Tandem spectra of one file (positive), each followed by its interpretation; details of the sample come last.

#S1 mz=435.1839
STRONG at m/z 435.1838 [C17H32NaO11+ precursor].
MEDIUM at m/z 149.0235 [C8H5O3+].
WEAK at m/z 197.9919 / 209.1735 / 194.9336 / 53.9552.
Annotation: C17H32NaO11+; most likely C17H32O11 as [M+Na]+. No structure assigned. Another ion of the same compound would help confirm this. Estimated probability 0.87. Observed at 1.7 min.

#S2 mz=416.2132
STRONG at m/z 155.0704 [C8H11O3+].
MEDIUM at m/z 99.0441 [C5H7O2+] / 85.0285 [C4H5O2+] / 95.0492 [C6H7O+] / 173.0812 [C8H13O4+] / 127.0392 [C6H7O3+] / 159.0654 [C7H11O4+] / 141.0548 [C7H9O3+] / 81.0337 [C5H5O+] / 111.0442 [C6H7O2+].
WEAK at m/z 156.0736 / 75.0443 [C3H7O2+] / 125.0599 [C7H9O2+] / 109.0286 [C6H5O2+] / 127.0756 [C7H11O2+] / 87.0441 [C4H7O2+] / 113.0598 [C6H9O2+] / 191.0919 [C8H15O5+].
Annotation: C16H34NO11+; most likely C16H30O11 as [M+NH4]+. No structure assigned. Estimated probability 0.87. Observed at 1.5 min.

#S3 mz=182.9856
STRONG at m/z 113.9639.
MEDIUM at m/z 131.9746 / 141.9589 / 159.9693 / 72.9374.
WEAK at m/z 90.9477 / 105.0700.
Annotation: Reads as inorganic or metal-containing ion. Estimated probability 0.80. Observed at 1.5 min.

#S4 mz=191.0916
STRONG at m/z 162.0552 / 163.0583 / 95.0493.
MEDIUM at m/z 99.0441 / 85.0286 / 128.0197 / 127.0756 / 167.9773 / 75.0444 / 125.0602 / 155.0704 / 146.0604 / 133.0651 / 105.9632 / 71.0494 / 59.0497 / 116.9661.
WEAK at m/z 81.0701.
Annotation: Best ion formula, uncertain: C8H15O5+. Observed at 1.5 min.

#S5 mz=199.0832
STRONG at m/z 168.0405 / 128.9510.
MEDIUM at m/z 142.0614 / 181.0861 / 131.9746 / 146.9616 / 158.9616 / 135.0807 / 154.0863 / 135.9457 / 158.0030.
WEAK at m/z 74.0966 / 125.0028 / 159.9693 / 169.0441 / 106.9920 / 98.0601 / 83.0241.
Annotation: C7H11N4O3+; most likely C7H10N4O3 as [M+H]+. No structure assigned. Observed at 1.6 min.

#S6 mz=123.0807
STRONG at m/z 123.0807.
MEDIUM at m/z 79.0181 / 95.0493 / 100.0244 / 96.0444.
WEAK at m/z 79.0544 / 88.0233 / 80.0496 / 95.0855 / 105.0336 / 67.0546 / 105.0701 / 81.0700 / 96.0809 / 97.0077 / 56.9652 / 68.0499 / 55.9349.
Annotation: C8H11O+; most likely C8H10O as [M+H]+. No structure assigned. Observed at 1.6 min.

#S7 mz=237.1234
STRONG at m/z 166.0864 [C9H12NO2+] / 120.0810 [C8H10N+].
MEDIUM at m/z 90.9768 / 195.0770 [C9H11N2O3+] / 237.1233 [C12H17N2O3+ precursor] / 213.9230 / 220.0964 [C12H14NO3+] / 191.1186 [C11H15N2O+] / 121.0843 / 193.0977 [C10H13N2O2+] / 86.0966 [C5H12N+].
WEAK at m/z 138.0918 [C8H12NO+] / 101.0598 [C5H9O2+] / 192.1023 [C11H14NO2+] / 89.0599 / 221.0923 [C11H13N2O3+] / 82.0654 [C5H8N+] / 178.0866 [C10H12NO2+].
Annotation: Tentatively Ala-phe, CC(N)C(=O)NC(Cc1ccccc1)C(=O)O or a related isomer (C12H16N2O3, [M+H]+). Estimated probability 0.59. Observed at 1.7 min.
Possible structures for C12H16N2O3 [M+H]+ (probability): Ala-phe, CC(N)C(=O)NC(Cc1ccccc1)C(=O)O, p=0.43 | none of these, p=0.57

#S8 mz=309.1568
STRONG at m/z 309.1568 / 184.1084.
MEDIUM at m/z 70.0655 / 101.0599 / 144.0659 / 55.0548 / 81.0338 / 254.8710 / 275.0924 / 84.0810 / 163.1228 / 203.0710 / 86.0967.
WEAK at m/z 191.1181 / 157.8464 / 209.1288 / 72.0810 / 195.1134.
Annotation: Small ions: 163.1228 C10H15N2+, 144.0659 C6H10NO3+, 101.0599 C5H9O2+, 86.0967 C5H12N+, 84.0810 C5H10N+, 81.0338 C5H5O+, 72.0810 C4H10N+, 70.0655 C4H8N+, 55.0548 C4H7+. Possible markers: 86.0967 (leucine or isoleucine immonium), 84.0810 (lysine or pipecolate immonium), 70.0655 (proline immonium). No confident formula. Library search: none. Observed at 1.6 min.

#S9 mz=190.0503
STRONG at m/z 162.0550 [C9H8NO2+] / 190.0502 [C10H8NO3+ precursor].
MEDIUM at m/z 163.0582.
WEAK at m/z 167.9771 / 99.0441 / 95.0492.
Annotation: Tentatively Kynurenic acid, O=C(O)c1cc(=O)c2ccccc2[nH]1 or a related isomer (C10H7NO3, [M+H]+). Estimated probability 0.54. Observed at 1.5 min.
Possible structures for C10H7NO3 [M+H]+ (probability): Kynurenic acid, O=C(O)c1cc(=O)c2ccccc2[nH]1, p=0.49 | none of these, p=0.51

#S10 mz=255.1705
STRONG at m/z 227.1754 [C12H23N2O2+] / 255.1705 [C13H23N2O3+ precursor] / 158.1176 [C8H16NO2+].
MEDIUM at m/z 70.0655 [C4H8N+] / 114.1279 [C7H16N+] / 98.0965 [C6H12N+] / 221.0813 / 228.1791 / 238.1069 / 112.1123 [C7H14N+] / 181.1703 [C11H21N2+] / 133.0862 / 176.0709 / 209.1286 [C11H17N2O2+] / 239.1485 / 219.1129 / 159.1211 / 176.9332.
Annotation: Best ion formula, uncertain: C13H23N2O3+. Estimated probability 0.72. Observed at 1.7 min.

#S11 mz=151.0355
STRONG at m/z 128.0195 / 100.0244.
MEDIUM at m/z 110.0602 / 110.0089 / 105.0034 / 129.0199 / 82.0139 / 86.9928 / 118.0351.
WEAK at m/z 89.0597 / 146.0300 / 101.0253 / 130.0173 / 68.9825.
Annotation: Reads as magnesium adduct ion (MgC5H7N2O2+). Estimated probability 0.79. Observed at 1.6 min.

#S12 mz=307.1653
STRONG at m/z 307.1653 [C16H23N2O4+ precursor] / 116.0708 [C5H10NO2+].
MEDIUM at m/z 114.0552 [C5H8NO2+] / 70.0655 [C4H8N+] / 84.0809 [C5H10N+] / 96.0444 [C5H6NO+] / 144.0659 [C6H10NO3+] / 86.0966 [C5H12N+] / 115.0868 [C5H11N2O+] / 81.0337 [C5H5O+] / 184.1085 / 97.0651 [C6H9O+].
WEAK at m/z 245.0807 / 219.0656 [C12H11O4+] / 120.0812 [C8H10N+] / 166.0863 [C9H12NO2+] / 119.9021 / 209.1284 [C11H17N2O2+].
Annotation: Best ion formula, uncertain: C16H23N2O4+. Estimated probability 0.79. Observed at 1.6 min.

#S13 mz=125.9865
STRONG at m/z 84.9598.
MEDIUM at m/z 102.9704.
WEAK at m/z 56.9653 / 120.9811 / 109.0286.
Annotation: Reads as calcium adduct ion (CaC3H4NO2+). Estimated probability 0.65. Observed at 1.7 min.

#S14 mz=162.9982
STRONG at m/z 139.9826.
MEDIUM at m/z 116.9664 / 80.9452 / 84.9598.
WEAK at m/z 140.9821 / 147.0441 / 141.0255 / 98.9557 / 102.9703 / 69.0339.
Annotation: Reads as inorganic or metal-containing ion. Estimated probability 0.80. Observed at 1.7 min.

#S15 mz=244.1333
STRONG at m/z 244.1333 [C15H18NO2+ precursor].
MEDIUM at m/z 229.1099 [C14H15NO2+•] / 149.1076.
WEAK at m/z 214.0867 [C13H12NO2+] / 70.0654 [C4H8N+] / 86.0964 [C5H12N+] / 163.0754 [C10H11O2+] / 120.0809 [C8H10N+] / 200.1280 / 100.0757 [C5H10NO+] / 180.1024 [C10H14NO2+] / 150.1108 / 101.0601 [C5H9O2+] / 102.0914 [C5H12NO+] / 165.0912 [C10H13O2+] / 128.1437 / 181.0863 / 142.0616.
Annotation: Best ion formula, uncertain: C15H18NO2+. Estimated probability 0.84. Observed at 1.5 min.
Possible structures for C15H17NO2 [M+H]+ (probability): 4-methoxy-N-(4-methoxyphenyl)-N-methylaniline, COc1ccc(N(C)c2ccc(OC)cc2)cc1, p=0.10 | none of these, p=0.90

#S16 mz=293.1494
STRONG at m/z 293.1494 [C15H21N2O4+ precursor] / 114.0553 [C5H8NO2+] / 136.0762 [C8H10NO+].
MEDIUM at m/z 70.0655 [C4H8N+] / 116.0709 [C5H10NO2+] / 96.0445 [C5H6NO+].
WEAK at m/z 83.0491 [C5H7O+] / 166.0861 [C9H12NO2+] / 188.0711 [C11H10NO2+] / 130.0504 [C5H8NO3+] / 90.9766 / 120.0809 [C8H10N+] / 81.0337 [C5H5O+] / 86.0964 [C5H12N+] / 152.1075 [C9H14NO+] / 205.0975 [C11H13N2O2+] / 193.8656 / 55.0547 [C4H7+].
Annotation: Best ion formula, uncertain: C15H21N2O4+. Likely class: Carboxylic acids and derivatives. Estimated probability 0.78. Observed at 1.7 min.

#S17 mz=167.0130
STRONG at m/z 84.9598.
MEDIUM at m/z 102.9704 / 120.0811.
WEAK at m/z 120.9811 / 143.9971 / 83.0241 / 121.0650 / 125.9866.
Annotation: Reads as calcium adduct ion (CaC5H7N2O2+). Estimated probability 0.86. Observed at 1.5 min.

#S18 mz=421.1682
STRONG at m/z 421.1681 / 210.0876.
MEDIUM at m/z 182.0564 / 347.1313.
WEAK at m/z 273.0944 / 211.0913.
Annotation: The ion is C16H30NaO11+. Another ion of the same compound would help confirm this. Observed at 1.5 min.

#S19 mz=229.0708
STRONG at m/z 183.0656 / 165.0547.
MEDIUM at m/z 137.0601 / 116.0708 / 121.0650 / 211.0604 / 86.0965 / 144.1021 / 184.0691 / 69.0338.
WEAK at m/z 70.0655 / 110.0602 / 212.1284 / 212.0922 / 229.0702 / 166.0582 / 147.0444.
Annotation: Neutral losses: H2O to 211.0604, CH2O2 to 183.0656, CH2O2 + H2O to 165.0547. Small ions: 137.0601 C8H9O2+, 121.0650 C8H9O+, 110.0602 C6H8NO+, 70.0655 C4H8N+, 69.0338 C4H5O+. No confident formula. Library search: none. Observed at 1.5 min.

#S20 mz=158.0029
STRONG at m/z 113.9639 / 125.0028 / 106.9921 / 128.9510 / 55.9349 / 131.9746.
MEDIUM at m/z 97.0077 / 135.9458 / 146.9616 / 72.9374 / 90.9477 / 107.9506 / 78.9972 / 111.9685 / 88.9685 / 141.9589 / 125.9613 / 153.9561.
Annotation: Reads as inorganic or metal-containing ion. This scan alone may not settle the call. Estimated probability 0.76. Observed at 1.7 min.

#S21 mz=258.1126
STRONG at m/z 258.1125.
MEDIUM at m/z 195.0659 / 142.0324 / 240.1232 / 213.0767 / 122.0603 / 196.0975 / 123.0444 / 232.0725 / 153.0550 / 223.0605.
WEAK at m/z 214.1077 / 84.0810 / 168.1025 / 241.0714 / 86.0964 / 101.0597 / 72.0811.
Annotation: Best ion formula, uncertain: C15H16NO3+. This scan alone may not settle the call. Observed at 1.5 min.

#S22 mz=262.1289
STRONG at m/z 204.0659 / 70.0654 [C4H8N+] / 220.1181 [C9H18NO5+] / 156.1020 [C8H14NO2+] / 202.1078 [C9H16NO4+].
MEDIUM at m/z 104.0529 / 144.1022 [C7H14NO2+] / 184.0973 [C9H14NO3+] / 262.1279 [C11H20NO6+ precursor] / 56.0500 [C3H6N+] / 136.0762 [C8H10NO+] / 174.1127 [C8H16NO3+] / 126.0916 [C7H12NO+] / 100.0757 [C5H10NO+] / 221.1217 / 107.0493 [C7H7O+] / 86.0965 [C5H12N+] / 216.1228 [C10H18NO4+].
Annotation: C11H20NO6+; most likely C11H19NO6 as [M+H]+. No structure assigned. Estimated probability 0.91. Observed at 1.5 min.

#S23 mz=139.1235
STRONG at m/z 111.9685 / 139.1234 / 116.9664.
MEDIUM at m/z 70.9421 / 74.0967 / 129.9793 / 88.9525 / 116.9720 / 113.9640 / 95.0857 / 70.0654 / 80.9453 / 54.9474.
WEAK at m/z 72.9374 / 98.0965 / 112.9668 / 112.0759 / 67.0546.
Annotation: Best ion formula, uncertain: C8H15N2+. The call may need more than this one scan. Some main peaks are unassigned, so the spectrum may be mixed. Observed at 1.7 min.

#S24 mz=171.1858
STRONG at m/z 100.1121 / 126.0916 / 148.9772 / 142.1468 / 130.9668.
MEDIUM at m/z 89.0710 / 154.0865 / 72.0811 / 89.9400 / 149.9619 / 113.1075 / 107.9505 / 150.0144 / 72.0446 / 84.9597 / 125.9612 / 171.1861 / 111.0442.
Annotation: C10H23N2+; most likely C10H22N2 as [M+H]+. No structure assigned. Some main peaks are unassigned, so the spectrum may be mixed. Observed at 1.6 min.

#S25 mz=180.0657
STRONG at m/z 111.9685 / 108.0445 [C6H6NO+] / 152.0708 [C8H10NO2+] / 134.0603 [C8H8NO+].
MEDIUM at m/z 139.9637 / 106.0652 [C7H8N+] / 129.9792 / 157.9738 / 70.9421 / 180.0658 [C9H10NO3+ precursor] / 174.9854 / 120.0811 / 135.0556 / 88.9524.
WEAK at m/z 154.0863 / 80.0497 [C5H6N+] / 164.0705 / 136.0761 [C8H10NO+].
Annotation: The ion is C9H10NO3+. Estimated probability 0.98. Observed at 1.4 min.
Possible structures (probability): 2-[2-formyl-5-(hydroxymethyl)pyrrol-1-yl]propanoic acid, CC(C(=O)O)n1c(C=O)ccc1CO as [M+H-H2O]+ (in silico), p=0.09 | CC1C(=O)OCc2ccc(C=O)n21 as [M+H]+, p=0.08 | none of these, p=0.83

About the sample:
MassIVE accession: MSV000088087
